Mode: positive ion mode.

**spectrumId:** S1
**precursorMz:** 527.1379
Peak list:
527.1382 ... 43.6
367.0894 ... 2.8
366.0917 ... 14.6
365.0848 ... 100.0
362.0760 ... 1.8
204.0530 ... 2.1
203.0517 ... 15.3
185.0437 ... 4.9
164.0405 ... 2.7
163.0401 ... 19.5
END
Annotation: [M+Na]+ of C21H28O14; a weak lead is 6-Caffeoylsucrose, O=C(C=Cc1ccc(O)c(O)c1)OCC1OC(OC2(CO)OC(CO)C(O)C2O)C(O)C(O)C1O or something close to it. Estimated probability 0.52. tR 2.3 min.
Structure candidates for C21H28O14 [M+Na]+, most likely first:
6-Caffeoylsucrose, O=C(C=Cc1ccc(O)c(O)c1)OCC1OC(OC2(CO)OC(CO)C(O)C2O)C(O)C(O)C1O: 18%
O=C(C=Cc1ccc(O)c(O)c1)OC1C(CO)OC(OC2(CO)OC(CO)C(O)C2O)C(O)C1O: 11%
something else: 71%
Peak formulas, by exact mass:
163.0401: C9H7O3+
185.0437: C6H10NaO5+
365.0848: C15H18NaO9+
527.1382: C21H28NaO14+ (precursor)

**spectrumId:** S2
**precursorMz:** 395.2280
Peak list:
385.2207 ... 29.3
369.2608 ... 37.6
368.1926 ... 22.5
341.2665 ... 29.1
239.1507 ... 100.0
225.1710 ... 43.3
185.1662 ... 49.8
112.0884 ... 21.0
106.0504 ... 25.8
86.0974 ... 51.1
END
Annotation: Likely formula C17H32N4O5 ([M+Na]+, ion C17H32N4NaO5+). Another ion of the same compound would help confirm this. Estimated probability 0.89. tR 3.1 min.
Peak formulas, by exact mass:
86.0974: C5H12N+
106.0504: C3H8NO3+
185.1662: C10H21N2O+
239.1507: C11H19N4O2+

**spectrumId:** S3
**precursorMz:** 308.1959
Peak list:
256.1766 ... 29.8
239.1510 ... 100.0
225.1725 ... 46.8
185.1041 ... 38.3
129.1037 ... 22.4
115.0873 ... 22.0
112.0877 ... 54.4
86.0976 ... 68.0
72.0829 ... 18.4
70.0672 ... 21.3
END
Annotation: Small ions: 115.0873 C5H11N2O+, 86.0976 C5H12N+. tR 3.2 min.

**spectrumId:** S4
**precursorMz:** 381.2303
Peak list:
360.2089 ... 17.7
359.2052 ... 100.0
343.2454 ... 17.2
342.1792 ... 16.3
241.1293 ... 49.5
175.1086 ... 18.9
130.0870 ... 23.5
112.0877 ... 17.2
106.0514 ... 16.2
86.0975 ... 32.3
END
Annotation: Small ions: 130.0870 C6H12NO2+, 86.0975 C5H12N+. tR 3.2 min.

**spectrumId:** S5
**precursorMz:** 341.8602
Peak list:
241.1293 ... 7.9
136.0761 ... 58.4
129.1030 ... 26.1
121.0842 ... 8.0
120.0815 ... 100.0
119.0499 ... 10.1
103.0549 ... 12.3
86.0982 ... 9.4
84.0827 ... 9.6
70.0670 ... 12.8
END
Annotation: Small ions: 129.1030 C6H13N2O+, 120.0815 C8H10N+, 103.0549 C8H7+. tR 3.3 min.

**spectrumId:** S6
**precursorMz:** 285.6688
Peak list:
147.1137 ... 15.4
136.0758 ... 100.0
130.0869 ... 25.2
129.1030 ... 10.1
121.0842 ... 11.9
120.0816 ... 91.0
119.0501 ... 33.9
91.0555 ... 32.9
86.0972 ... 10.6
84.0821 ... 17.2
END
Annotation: Unassigned. tR 3.3 min.

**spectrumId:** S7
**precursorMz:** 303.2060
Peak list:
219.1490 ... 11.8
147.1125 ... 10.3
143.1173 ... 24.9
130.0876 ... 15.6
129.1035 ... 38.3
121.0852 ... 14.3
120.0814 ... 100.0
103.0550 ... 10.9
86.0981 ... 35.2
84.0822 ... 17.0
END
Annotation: Small ions: 130.0876 C6H12NO2+, 129.1035 C6H13N2O+, 120.0814 C8H10N+, 103.0550 C8H7+. tR 3.5 min.

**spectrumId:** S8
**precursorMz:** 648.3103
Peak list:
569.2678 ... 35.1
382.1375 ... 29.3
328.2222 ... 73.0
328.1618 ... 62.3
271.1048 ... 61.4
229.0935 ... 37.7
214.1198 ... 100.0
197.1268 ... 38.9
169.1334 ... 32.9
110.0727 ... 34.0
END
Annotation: No confident match or formula. tR 3.6 min.

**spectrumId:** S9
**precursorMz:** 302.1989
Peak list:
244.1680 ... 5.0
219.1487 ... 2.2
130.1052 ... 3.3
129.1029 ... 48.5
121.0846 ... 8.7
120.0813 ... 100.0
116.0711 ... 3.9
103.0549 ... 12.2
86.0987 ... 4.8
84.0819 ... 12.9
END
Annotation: Small ions: 129.1029 C6H13N2O+, 84.0819 C5H10N+. tR 3.6 min.

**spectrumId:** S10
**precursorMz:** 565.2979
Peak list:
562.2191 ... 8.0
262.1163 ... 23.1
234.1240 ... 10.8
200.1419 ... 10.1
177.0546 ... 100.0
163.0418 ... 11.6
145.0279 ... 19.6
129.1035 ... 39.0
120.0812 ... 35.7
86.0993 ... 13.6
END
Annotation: Small ions: 129.1035 C6H13N2O+, 120.0812 C8H10N+. tR 3.6 min.

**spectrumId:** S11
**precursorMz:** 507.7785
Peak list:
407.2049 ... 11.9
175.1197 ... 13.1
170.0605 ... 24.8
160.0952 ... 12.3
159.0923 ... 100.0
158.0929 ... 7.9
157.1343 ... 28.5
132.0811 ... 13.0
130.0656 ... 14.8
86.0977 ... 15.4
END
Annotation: Small ions: 159.0923 C10H11N2+, 158.0929 C6H12N3O2+, 157.1343 C8H17N2O+, 132.0811 C9H10N+, 130.0656 C9H8N+. tR 3.7 min.

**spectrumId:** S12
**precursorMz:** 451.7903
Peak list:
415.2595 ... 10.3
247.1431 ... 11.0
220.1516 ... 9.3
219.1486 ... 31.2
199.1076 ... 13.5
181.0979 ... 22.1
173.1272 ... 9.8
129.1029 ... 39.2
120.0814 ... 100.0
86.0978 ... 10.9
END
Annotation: Small ions: 129.1029 C6H13N2O+, 120.0814 C8H10N+. tR 4.0 min.

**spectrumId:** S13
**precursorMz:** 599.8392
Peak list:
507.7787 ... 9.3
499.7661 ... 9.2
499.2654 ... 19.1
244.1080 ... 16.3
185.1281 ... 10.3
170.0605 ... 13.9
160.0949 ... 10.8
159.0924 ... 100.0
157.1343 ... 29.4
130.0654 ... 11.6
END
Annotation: Small ions: 159.0924 C10H11N2+, 157.1343 C8H17N2O+, 130.0654 C9H8N+. tR 4.2 min.

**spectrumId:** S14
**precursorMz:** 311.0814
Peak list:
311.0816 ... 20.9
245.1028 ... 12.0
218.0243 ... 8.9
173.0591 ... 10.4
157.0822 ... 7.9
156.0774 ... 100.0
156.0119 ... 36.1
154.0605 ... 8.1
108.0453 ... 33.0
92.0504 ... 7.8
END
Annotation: Likely Sulfadimethoxine, COc1cc(NS(=O)(=O)c2ccc(N)cc2)nc(OC)n1 (C12H14N4O4S, [M+H]+). Estimated probability 0.79. tR 4.3 min.
Structure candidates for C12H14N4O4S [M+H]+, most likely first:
Sulfadimethoxine, COc1cc(NS(=O)(=O)c2ccc(N)cc2)nc(OC)n1: 79%
sulphamoprine, COc1cc(OC)nc(NS(=O)(=O)c2ccc(N)cc2)n1: 9%
Sulfadoxine, COc1ncnc(NS(=O)(=O)c2ccc(N)cc2)c1OC: 5%
something else: 7%
Peak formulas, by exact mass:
92.0504: C6H6N+
108.0453: C6H6NO+
156.0119: C6H6NO2S+
156.0774: C6H10N3O2+
173.0591: C9H7N3O+•
218.0243: C6H8N3O4S+ (C6H7N lost)
311.0816: C12H15N4O4S+ (precursor)

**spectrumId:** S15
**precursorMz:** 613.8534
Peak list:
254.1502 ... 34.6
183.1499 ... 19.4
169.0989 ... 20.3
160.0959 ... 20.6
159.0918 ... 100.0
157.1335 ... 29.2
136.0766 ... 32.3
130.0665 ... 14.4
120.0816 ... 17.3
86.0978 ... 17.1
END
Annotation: Small ions: 159.0918 C10H11N2+, 136.0766 C8H10NO+, 130.0665 C9H8N+, 120.0816 C8H10N+. tR 4.4 min.

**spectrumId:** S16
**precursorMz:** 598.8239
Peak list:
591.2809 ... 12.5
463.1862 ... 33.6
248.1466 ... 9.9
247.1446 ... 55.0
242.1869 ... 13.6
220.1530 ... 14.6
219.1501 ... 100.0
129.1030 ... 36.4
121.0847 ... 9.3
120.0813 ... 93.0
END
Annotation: Small ions: 129.1030 C6H13N2O+, 120.0813 C8H10N+. tR 4.4 min.

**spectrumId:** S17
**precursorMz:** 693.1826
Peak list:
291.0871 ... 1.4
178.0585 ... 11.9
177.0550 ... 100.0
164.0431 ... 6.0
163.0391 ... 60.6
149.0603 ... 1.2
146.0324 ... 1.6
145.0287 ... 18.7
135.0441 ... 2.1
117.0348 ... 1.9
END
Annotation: [M+H]+ of C35H32O15; a weak lead is COc1cc(C=CC(=O)OC2C(OC(=O)C=Cc3ccc(O)c(O)c3)CC(O)(C(=O)O)CC2OC(=O)C=Cc2ccc(O)c(O)c2)ccc1O or something close to it. Estimated probability 0.53. tR 4.5 min.
Structure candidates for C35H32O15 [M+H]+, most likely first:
COc1cc(C=CC(=O)OC2C(OC(=O)C=Cc3ccc(O)c(O)c3)CC(O)(C(=O)O)CC2OC(=O)C=Cc2ccc(O)c(O)c2)ccc1O: 36%
COc1cc(C=CC(=O)OC2CC(O)(C(=O)O)CC(OC(=O)C=Cc3ccc(O)c(O)c3)C2OC(=O)C=Cc2ccc(O)c(O)c2)ccc1O (in silico): 9%
something else: 55%
Peak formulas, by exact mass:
145.0287: C9H5O2+
163.0391: C9H7O3+
177.0550: C10H9O3+

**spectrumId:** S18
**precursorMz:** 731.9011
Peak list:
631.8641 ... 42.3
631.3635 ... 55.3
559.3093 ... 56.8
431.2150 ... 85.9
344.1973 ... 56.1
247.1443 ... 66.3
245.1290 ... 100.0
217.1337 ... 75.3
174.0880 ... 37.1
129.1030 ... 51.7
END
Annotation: Small ions: 174.0880 C6H12N3O3+, 129.1030 C6H13N2O+. tR 4.5 min.

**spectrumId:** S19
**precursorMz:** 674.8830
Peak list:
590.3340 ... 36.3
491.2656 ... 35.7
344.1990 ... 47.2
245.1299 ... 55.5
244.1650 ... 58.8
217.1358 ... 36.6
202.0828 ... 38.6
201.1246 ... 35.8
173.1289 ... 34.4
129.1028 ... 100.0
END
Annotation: Small ions: 129.1028 C6H13N2O+. tR 4.6 min.

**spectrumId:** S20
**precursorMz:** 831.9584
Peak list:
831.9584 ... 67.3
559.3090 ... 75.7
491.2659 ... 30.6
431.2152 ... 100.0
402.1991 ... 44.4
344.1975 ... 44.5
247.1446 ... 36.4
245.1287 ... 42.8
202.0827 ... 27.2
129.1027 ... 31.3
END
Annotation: Unknown. tR 4.6 min.

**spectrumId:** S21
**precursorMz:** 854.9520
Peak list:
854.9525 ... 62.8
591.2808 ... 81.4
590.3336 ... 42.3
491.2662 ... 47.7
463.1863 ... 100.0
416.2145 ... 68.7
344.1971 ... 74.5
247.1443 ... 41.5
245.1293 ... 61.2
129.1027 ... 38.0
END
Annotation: No confident match or formula. tR 4.7 min.

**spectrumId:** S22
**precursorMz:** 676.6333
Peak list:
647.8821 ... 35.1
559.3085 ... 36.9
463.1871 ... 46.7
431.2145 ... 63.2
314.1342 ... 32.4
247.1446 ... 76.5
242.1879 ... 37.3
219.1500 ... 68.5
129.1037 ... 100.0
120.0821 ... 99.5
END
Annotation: Small ions: 120.0821 C8H10N+. tR 4.7 min.

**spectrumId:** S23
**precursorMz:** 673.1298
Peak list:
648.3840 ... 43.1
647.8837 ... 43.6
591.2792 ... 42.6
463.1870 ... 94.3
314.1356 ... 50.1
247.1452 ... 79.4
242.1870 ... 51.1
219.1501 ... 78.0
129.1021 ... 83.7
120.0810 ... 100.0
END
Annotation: Small ions: 120.0810 C8H10N+. tR 4.7 min.

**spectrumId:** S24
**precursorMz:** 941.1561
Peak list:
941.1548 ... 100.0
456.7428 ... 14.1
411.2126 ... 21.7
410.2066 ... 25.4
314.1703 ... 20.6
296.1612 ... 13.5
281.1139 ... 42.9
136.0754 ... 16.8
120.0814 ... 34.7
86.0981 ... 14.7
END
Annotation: Small ions: 120.0814 C8H10N+. tR 4.8 min.

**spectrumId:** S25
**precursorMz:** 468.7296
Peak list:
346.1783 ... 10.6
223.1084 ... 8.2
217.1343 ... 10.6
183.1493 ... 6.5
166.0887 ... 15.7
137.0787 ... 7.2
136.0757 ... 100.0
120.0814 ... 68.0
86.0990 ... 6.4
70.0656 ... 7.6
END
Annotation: Small ions: 120.0814 C8H10N+, 70.0656 C4H8N+. tR 4.8 min.

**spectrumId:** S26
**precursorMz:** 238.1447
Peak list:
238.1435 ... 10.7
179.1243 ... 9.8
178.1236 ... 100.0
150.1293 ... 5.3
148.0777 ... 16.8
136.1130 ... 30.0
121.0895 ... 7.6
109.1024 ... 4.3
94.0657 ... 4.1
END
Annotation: Likely formula C13H19NO3 ([M+H]+, ion C13H20NO3+). Estimated probability 0.88. tR 5.4 min.
Peak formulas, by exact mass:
94.0657: C6H8N+
109.1024: C8H13+
136.1130: C9H14N+
150.1293: C10H16N+ (C3H4O3 lost)
178.1236: C11H16NO+ (C2H4O2 lost)
238.1435: C13H20NO3+ (precursor)

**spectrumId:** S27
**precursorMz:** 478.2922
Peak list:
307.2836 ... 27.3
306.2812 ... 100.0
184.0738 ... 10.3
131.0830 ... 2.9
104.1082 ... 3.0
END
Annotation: [M+H]+ of C23H44NO7P; a weak lead is GP-NAE 18:2, CCCCCC=CCC=CCCCCCCCC(=O)NCCOP(=O)(O)OCC(O)CO or something close to it. Class: Glycerophospholipids. Estimated probability 0.58. tR 6.5 min.
Structure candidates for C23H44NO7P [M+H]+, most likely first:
GP-NAE 18:2, CCCCCC=CCC=CCCCCCCCC(=O)NCCOP(=O)(O)OCC(O)CO: 58%
something else: 42%
Peak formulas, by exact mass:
184.0738: C5H15NO4P+
306.2812: C20H36NO+

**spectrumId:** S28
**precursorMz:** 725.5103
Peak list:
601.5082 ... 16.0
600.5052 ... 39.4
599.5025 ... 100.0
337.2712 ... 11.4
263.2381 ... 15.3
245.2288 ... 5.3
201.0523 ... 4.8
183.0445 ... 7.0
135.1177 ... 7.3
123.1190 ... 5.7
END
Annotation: Composition C41H74O8P+; not identified further. tR 8.6 min.

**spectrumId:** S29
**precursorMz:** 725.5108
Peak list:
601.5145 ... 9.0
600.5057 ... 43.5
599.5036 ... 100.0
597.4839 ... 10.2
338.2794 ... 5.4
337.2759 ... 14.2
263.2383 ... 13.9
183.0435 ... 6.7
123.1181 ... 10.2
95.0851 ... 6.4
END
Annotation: Likely formula C41H73O8P ([M+H]+, ion C41H74O8P+). Estimated probability 0.98. tR 9.0 min.
Structure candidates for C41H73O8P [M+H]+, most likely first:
CCCCCC=CCC=CCCCCCCCC(=O)OCC(COP(=O)(O)OCC)OC(=O)CCCCCCCC=CCC=CCCCCC: 30%
CCC=CCC=CCC=CCCCCCCCCCC(=O)OC(COC(=O)CCCCCCCC=CCCCCCC)COP(=O)(O)OCC: 9%
something else: 61%
Peak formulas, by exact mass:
95.0851: C7H11+
123.1181: C9H15+
183.0435: C5H12O5P+
263.2383: C18H31O+
337.2759: C21H37O3+
599.5036: C39H67O4+

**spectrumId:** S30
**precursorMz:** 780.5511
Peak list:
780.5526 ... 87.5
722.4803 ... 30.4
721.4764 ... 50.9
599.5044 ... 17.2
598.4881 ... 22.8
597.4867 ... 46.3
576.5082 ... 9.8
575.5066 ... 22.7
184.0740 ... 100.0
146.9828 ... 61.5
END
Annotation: Best ion formula, uncertain: C42H80NNaO8P+. Estimated probability 0.62. tR 9.4 min.
Peak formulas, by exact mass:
146.9828: C2H5NaO4P+
722.4803: C38H70NNaO8P+ (C4H10 lost)
780.5526: C42H80NNaO8P+ (precursor)

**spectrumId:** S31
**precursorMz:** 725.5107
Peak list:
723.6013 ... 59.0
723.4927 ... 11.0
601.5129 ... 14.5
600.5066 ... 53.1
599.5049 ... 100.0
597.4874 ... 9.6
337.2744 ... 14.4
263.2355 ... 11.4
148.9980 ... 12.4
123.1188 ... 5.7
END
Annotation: Likely formula C41H73O8P ([M+H]+, ion C41H74O8P+). Estimated probability 0.96. tR 9.6 min.
Structure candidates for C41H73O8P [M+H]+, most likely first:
CCCCCC=CCC=CCCCCCCCC(=O)OCC(COP(=O)(O)OCC)OC(=O)CCCCCCCC=CCC=CCCCCC: 30%
CCC=CCC=CCC=CCCCCCCCCCC(=O)OC(COC(=O)CCCCCCCC=CCCCCCC)COP(=O)(O)OCC: 9%
something else: 61%
Peak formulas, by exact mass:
337.2744: C21H37O3+
599.5049: C39H67O4+

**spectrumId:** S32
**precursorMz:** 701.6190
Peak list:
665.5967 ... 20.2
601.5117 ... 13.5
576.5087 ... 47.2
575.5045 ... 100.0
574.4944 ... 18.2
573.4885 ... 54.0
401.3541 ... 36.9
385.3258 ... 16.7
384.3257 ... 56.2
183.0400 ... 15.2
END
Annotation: Best ion formula, uncertain: C44H81N2O4+. Estimated probability 0.52. tR 9.6 min.
Structure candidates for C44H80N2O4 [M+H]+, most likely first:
CCCCCCC(O)CCCCCCCCCCC(=O)NCc1cccc(CNC(=O)CCCCCCCCCCC(O)CCCCCC)c1: 14%
CCCCCCC(O)CCCCCCCCCCC(=O)NCc1ccc(CNC(=O)CCCCCCCCCCC(O)CCCCCC)cc1: 8%
something else: 78%
Peak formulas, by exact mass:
183.0400: C7H7N2O4+
401.3541: C26H45N2O+
573.4885: C37H65O4+
575.5045: C37H67O4+
601.5117: C38H67NO4+•

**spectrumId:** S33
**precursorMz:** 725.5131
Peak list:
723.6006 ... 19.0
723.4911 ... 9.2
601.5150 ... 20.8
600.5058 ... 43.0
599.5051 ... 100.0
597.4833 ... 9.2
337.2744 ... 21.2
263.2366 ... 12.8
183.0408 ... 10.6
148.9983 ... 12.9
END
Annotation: Likely formula C41H73O8P ([M+H]+, ion C41H74O8P+). Estimated probability 0.97. tR 9.6 min.
Structure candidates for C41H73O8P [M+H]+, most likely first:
CCCCCC=CCC=CCCCCCCCC(=O)OCC(COP(=O)(O)OCC)OC(=O)CCCCCCCC=CCC=CCCCCC: 30%
CCC=CCC=CCC=CCCCCCCCCCC(=O)OC(COC(=O)CCCCCCCC=CCCCCCC)COP(=O)(O)OCC: 9%
something else: 61%
Peak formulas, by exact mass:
337.2744: C21H37O3+
599.5051: C39H67O4+

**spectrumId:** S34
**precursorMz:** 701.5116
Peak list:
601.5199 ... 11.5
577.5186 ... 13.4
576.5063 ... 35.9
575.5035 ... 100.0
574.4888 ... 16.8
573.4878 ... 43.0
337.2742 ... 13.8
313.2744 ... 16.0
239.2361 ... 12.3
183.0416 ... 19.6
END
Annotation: [M+H]+ of C39H73O8P; a weak lead is 1-palmitoyl-2-linoleoyl-glycero-3-phosphoethanol, CCCCCC=CCC=CCCCCCCCC(=O)OC(COC(=O)CCCCCCCCCCCCCCC)COP(=O)(O)OCC or something close to it. Estimated probability 0.54. tR 9.8 min.
Structure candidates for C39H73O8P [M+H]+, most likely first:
1-palmitoyl-2-linoleoyl-glycero-3-phosphoethanol, CCCCCC=CCC=CCCCCCCCC(=O)OC(COC(=O)CCCCCCCCCCCCCCC)COP(=O)(O)OCC: 54%
CCCCCC=CCC=CCCCCCCCC(=O)OCC(COP(=O)(O)OCC)OC(=O)CCCCCCCCCCCCCCC: 13%
CCCCCC=CCC=CCCCCCCCC(=O)OC(COC(=O)C(C)CCCCCCCCCCCCC)COP(=O)(O)OCC: 3%
something else: 30%
Peak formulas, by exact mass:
183.0416: C5H12O5P+
313.2744: C19H37O3+
337.2742: C21H37O3+
573.4878: C37H65O4+
575.5035: C37H67O4+
601.5199: C39H69O4+ (H5O4P lost)

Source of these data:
Source given for the study: food metagenome
Instrument: maXis
Preparation in this study: Standard ethanol extraction of food; C18 reversed-phase UHPLC, Bruker maXis Impact QTOF, positive polarity LC-MS/MS.
Method: C18 UHPLC, positive mode, maXis Impact
Material: Sweet_potato_baked_peel_eaten_fat_added_in_cooking
Extract: ethanol
Dataset: GFOP - Food - plate26 fruit/veg mixed
